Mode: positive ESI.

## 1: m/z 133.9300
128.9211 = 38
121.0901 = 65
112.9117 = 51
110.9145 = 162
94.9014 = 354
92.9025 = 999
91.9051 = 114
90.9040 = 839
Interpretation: Reads as inorganic or metal-containing ion. It comes off at 733 s.

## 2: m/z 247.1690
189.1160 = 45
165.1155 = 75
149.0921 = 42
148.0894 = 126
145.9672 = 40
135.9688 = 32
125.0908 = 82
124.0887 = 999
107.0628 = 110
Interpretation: The ion at 124.0887 would be the monomer if this is a proton-bound dimer. Candidate ion formulas, none certain: C16H23O2+, score 0.25. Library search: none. It comes off at 666 s.

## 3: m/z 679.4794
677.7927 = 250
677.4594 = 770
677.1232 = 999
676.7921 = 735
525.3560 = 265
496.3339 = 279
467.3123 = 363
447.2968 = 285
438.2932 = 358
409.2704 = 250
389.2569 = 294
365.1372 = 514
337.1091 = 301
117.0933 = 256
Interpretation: Low-mass fragments fit 117.0933 C6H13O2+. No confident formula. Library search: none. It comes off at 665 s.

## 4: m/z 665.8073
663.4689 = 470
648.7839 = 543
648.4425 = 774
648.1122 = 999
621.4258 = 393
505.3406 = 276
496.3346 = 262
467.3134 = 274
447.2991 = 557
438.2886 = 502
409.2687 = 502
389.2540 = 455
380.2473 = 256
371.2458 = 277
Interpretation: Mass differences fit NH3 to 648.7839. No confident formula. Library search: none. It comes off at 648 s.

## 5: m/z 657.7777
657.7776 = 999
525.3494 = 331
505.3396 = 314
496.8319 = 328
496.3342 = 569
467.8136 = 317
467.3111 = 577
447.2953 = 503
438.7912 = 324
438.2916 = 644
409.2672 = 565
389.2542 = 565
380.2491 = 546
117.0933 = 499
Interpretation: Low-mass fragments fit 117.0933 C6H13O2+. No confident formula. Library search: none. It comes off at 652 s.

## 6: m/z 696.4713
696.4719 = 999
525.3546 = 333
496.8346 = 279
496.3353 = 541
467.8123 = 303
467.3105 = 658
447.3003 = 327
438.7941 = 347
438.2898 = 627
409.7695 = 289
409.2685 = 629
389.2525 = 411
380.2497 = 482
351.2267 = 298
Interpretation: No confident formula. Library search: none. It comes off at 684 s.

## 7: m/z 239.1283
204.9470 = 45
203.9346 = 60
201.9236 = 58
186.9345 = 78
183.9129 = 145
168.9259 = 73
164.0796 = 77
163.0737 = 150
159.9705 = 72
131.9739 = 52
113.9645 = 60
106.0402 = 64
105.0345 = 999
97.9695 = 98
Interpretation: C13H19O4+; most likely C13H18O4 as [M+H]+. No structure assigned. Likely class: Benzene and substituted derivatives. A better scan would help confirm this. It comes off at 750 s.
Structure candidates for C13H18O4 [M+H]+, most likely first: 0.11 1-(2-hydroxypropoxy)propan-2-yl benzoate, CC(O)COCC(C)OC(=O)c1ccccc1; 0.08 3-(3-hydroxypropoxy)propyl benzoate, O=C(OCCCOCCCO)c1ccccc1; 0.07 2-(2-hydroxypropoxy)propyl benzoate, CC(O)COC(C)COC(=O)c1ccccc1; 0.05 1-(1-hydroxypropan-2-yloxy)propan-2-yl benzoate, CC(CO)OCC(C)OC(=O)c1ccccc1; 0.04 2-(1-hydroxypropan-2-yloxy)propyl benzoate, CC(CO)OC(C)COC(=O)c1ccccc1; 0.65 something else
Peak assignments: 105.0345: C7H5O+

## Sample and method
Acquired on: maXis
This injection: material: swab
Project: International Space Station Swab Testing - Maxis
Accession: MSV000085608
